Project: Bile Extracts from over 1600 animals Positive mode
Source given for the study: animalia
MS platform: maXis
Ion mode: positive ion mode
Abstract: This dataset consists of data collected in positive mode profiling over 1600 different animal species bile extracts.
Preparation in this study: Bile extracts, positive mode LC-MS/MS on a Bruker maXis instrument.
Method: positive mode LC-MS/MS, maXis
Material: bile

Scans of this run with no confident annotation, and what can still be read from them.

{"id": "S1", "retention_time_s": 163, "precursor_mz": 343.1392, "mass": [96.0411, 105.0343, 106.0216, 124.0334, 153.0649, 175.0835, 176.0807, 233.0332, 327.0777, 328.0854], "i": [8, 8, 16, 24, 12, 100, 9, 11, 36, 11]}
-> [M+H]+ of C17H18N4O4; best candidate, uncertain: 2,5-bis(pyridine-3-carbonylamino)pentanoic acid, O=C(NCCCC(NC(=O)c1cccnc1)C(=O)O)c1cccnc1. A better scan would help confirm this.
Fragment ions: 105.0343 C7H5O+; 153.0649 C7H9N2O2+; 176.0807 C9H10N3O+
Ranked candidates for C17H18N4O4 [M+H]+: 2,5-bis(pyridine-3-carbonylamino)pentanoic acid, O=C(NCCCC(NC(=O)c1cccnc1)C(=O)O)c1cccnc1: 64%; none of these: 36%

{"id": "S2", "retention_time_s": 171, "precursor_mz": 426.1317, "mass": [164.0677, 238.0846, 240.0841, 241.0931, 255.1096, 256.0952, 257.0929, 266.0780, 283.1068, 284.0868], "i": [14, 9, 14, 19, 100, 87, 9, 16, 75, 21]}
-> Formula candidates: C18H24N3O7S+, score 0.16.

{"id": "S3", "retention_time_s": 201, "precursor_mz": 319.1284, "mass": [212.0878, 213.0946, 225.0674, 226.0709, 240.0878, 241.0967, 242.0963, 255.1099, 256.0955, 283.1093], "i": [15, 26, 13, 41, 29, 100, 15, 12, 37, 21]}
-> Likely formula C16H18N2O5 ([M+H]+, ion C16H19N2O5+).
Fragment ions: 225.0674 C13H9N2O2+ loss of C3H10O3; 226.0709 C10H12NO5+ loss of C6H7N; 240.0878 C11H14NO5+ loss of C5H5N; 241.0967 C14H13N2O2+ loss of C2H6O3; 256.0955 C15H14NO3+ loss of CH5NO2; 283.1093 C16H15N2O3+ loss of 2 H2O
Ranked candidates for C16H18N2O5 [M+H]+: C=CC1=C(C)C(O)(C=C2NC(=O)C(CCC(=O)O)=C2C)NC1=O: 9%; C=CC1=C(C)C(=O)NC1(O)C=C1NC(=O)C(CCC(=O)O)=C1C: 8%; C=CC1=C(C)C(=O)NC1=CC1(O)NC(=O)C(CCC(=O)O)=C1C: 5%; none of these: 78%

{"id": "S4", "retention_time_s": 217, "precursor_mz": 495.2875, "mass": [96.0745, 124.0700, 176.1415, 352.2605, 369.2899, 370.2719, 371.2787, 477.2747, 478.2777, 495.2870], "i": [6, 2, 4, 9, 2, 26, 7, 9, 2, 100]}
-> Best ion formula, uncertain: C26H43N2O5S+. Another ion of the same compound would help confirm this.
Fragment ions: 176.1415 C12H18N+; 370.2719 C24H36NO2+; 477.2747 C26H41N2O4S+ loss of H2O; 495.2870 C26H43N2O5S+ (precursor)

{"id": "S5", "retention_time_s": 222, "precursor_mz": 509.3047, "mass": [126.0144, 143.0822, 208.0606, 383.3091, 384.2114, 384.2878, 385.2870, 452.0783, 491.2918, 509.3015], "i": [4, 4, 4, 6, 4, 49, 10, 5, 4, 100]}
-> Formula candidates: C27H45N2O5S+, score 0.15.

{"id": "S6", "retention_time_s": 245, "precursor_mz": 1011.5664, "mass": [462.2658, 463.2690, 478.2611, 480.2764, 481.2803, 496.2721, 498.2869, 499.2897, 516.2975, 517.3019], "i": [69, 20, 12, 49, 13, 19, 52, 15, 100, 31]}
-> Best ion formula, uncertain: C54H84NaO16+. Another ion of the same compound would help confirm this.

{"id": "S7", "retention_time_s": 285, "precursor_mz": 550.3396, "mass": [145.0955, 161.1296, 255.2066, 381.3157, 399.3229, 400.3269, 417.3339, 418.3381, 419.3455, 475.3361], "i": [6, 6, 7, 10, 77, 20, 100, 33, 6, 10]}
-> Likely formula C27H48O8S ([M+NH4]+, ion C27H52NO8S+).

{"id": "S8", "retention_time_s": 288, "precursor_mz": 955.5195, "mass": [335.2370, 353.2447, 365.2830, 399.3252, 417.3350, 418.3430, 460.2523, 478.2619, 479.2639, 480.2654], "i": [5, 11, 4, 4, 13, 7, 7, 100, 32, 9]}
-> Likely formula C26H39NO5S ([2M+H]+, ion C52H79N2O10S2+). Likely class: Steroids and steroid derivatives. Another ion of the same compound would help confirm this.

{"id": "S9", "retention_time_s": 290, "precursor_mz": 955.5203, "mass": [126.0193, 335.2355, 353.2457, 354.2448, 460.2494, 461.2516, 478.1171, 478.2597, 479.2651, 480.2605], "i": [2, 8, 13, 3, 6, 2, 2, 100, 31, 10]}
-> Likely formula C26H39NO5S ([2M+H]+, ion C52H79N2O10S2+). Another ion of the same compound would help confirm this.

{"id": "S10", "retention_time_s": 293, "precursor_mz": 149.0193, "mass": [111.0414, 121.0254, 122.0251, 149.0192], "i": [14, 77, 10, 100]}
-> Best ion formula, uncertain: C6H6NaO3+. Possibly formed in the source.
Fragment ions: 121.0254 C5H6NaO2+ loss of CO; 149.0192 C6H6NaO3+ (precursor)

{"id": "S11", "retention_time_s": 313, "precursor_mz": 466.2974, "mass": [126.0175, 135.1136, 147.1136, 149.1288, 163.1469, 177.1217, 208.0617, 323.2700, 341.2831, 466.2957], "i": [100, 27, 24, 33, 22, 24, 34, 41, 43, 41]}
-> The ion is C26H44NO4S+.

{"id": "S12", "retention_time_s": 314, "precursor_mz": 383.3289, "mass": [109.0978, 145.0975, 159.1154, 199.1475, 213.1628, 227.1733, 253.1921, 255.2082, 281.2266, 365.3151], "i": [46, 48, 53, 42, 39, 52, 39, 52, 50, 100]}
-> Likely formula C22H42N2O3 ([M+H]+, ion C22H43N2O3+). A better scan would help confirm this.
Fragment ions: 145.0975 C6H13N2O2+; 159.1154 C12H15+; 199.1475 C15H19+; 227.1733 C12H23N2O2+; 253.1921 C14H25N2O2+; 365.3151 C22H41N2O2+ loss of H2O

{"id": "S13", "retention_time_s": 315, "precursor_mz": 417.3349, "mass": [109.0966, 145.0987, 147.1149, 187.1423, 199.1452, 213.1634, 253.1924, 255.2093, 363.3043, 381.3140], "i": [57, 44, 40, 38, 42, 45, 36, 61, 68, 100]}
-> The ion is C27H45O3+. A better scan would help confirm this. Some main peaks are unassigned, so the spectrum may be mixed.

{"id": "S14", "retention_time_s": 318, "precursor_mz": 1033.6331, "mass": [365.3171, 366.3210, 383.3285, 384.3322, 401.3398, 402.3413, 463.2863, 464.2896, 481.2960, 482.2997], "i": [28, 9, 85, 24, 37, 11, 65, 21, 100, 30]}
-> Best ion formula, uncertain: C54H97O14S2+.
Fragment ions: 365.3171 C27H41+; 383.3285 C27H43O+; 401.3398 C27H45O2+

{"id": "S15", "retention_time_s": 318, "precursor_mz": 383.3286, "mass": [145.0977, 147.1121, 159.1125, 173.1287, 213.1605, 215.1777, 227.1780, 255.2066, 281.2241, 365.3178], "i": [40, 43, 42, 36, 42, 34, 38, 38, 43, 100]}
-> The ion is C27H43O+. A better scan would help confirm this. Some main peaks are unassigned, so the spectrum may be mixed.
